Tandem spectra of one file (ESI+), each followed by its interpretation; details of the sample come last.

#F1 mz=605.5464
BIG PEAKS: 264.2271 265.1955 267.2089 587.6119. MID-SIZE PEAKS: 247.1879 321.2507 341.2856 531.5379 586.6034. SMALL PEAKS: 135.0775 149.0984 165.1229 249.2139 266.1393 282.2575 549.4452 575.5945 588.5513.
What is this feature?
Tentative composition C39H73O4+. A better scan would help confirm this. Retention time: 3472 s.

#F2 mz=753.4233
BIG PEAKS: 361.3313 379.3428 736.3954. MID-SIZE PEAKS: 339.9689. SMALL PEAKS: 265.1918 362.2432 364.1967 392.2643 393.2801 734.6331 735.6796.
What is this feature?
Precursor loses NH3 to 736.3954. Ranked ion formulas (unconfirmed): C40H62N2NaO10+ 0.28. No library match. Retention time: 3496 s.

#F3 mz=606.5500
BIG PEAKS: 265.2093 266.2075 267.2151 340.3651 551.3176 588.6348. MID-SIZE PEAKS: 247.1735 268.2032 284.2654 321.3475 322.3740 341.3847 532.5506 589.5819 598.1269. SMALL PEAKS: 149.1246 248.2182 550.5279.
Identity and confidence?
Tentative composition C39H73O4+. What was isolated is the M+1 isotope of that ion. Retention time: 3543 s.

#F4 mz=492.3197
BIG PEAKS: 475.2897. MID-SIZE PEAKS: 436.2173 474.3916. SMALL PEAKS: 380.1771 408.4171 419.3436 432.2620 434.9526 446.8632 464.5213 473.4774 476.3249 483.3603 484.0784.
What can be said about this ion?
Tentative composition C28H47NO4P+. This ion alone may not settle the call. Retention time: 3544 s.

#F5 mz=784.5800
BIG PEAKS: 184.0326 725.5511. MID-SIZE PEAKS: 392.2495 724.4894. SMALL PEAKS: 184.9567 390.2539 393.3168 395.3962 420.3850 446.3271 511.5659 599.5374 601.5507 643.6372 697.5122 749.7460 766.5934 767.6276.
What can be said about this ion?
Tentative composition C44H83NO8P+. Retention time: 3587 s.

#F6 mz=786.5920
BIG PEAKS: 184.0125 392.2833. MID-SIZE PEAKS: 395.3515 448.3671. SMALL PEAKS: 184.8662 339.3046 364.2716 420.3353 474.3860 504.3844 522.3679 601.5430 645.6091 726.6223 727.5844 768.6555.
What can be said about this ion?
Tentative composition C44H85NO8P+. A better scan would help confirm this. Estimated probability 0.59. Retention time: 3645 s.

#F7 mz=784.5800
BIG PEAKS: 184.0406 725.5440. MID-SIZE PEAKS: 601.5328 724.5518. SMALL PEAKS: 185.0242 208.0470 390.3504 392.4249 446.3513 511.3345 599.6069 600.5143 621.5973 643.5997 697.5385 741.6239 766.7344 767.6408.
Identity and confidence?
Tentative composition C44H83NO8P+. Retention time: 3744 s.

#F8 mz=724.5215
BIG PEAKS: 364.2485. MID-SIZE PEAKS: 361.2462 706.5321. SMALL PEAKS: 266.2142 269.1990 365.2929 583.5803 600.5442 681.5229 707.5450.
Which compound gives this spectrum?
Ion formula C41H75NO7P+; adduct and structure open. A better scan would help confirm this. Estimated probability 0.92. Retention time: 3803 s.
Peaks:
- 361.2462 C19H38O4P+

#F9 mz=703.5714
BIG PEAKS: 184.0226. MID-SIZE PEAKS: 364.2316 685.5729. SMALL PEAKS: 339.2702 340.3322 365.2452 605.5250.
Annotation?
Ranked ion formulas (unconfirmed): C39H80N2O6P+ 0.11. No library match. Retention time: 3820 s.

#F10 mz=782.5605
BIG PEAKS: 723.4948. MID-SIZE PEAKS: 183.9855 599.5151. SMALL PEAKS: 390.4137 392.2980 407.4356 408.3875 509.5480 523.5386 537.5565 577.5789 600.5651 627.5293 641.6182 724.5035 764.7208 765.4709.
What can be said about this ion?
Tentative composition C42H82NNaO8P+. Retention time: 3838 s.

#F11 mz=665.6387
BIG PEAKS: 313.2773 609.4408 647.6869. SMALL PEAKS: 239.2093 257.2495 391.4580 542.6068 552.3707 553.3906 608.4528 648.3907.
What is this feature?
Tentative composition C43H85O4+. Some main peaks are unassigned, so the spectrum may be mixed. Retention time: 3840 s.

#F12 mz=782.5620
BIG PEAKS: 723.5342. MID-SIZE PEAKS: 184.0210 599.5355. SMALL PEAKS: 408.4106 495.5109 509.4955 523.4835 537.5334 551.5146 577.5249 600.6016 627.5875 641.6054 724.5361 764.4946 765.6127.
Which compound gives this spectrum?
Tentative composition C44H81NO8P+. A better scan would help confirm this. Retention time: 3905 s.

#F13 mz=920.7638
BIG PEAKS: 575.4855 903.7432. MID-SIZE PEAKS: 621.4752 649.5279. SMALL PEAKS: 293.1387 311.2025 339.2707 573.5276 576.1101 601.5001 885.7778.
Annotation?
Tentative composition C59H102NO6+. Estimated probability 0.84. Retention time: 3916 s.
Peaks:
- 575.4855 C36H65NO4+•

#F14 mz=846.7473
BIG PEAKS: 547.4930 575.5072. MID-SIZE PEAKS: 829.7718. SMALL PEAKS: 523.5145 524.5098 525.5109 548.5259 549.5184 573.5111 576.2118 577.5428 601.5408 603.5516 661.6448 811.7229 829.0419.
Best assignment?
Ion formula C53H100NO6+; adduct and structure open. A better scan would help confirm this. Estimated probability 0.91. Retention time: 3962 s.
Peaks:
- 603.5516 C36H75O6+
- 549.5184 C36H69O3+
- 547.4930 C35H65NO3+•

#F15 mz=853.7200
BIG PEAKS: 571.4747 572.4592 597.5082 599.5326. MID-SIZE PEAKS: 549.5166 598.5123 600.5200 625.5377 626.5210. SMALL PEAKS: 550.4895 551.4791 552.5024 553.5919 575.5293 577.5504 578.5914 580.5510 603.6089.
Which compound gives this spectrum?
Tentative composition C55H97O6+. Retention time: 4056 s.

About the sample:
Sample origin: Homo sapiens
Mass spectrometer: LTQ Orbitrap Velos
Preparation in this study: Lipids extracted from infected cells; LC-MS on LTQ Orbitrap Velos in positive ionization mode.
Study design: Lipidomics of human 2B4 cells mock-infected or infected with icSARS-CoV or the icSARS-CoV delta ORF6 mutant at MOI 5. Cells were harvested over a time course from 0 to 72 h post-infection, with replicates per group.
Sample: method: lipidomics, positive ionization, LTQ Orbitrap Velos; strain: 2B4; dose: MOI 5; time: 0 h post-infection; material: cells; treatment: icSARS-CoV infection
Data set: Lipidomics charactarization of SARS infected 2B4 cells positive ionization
Tags: proteomics
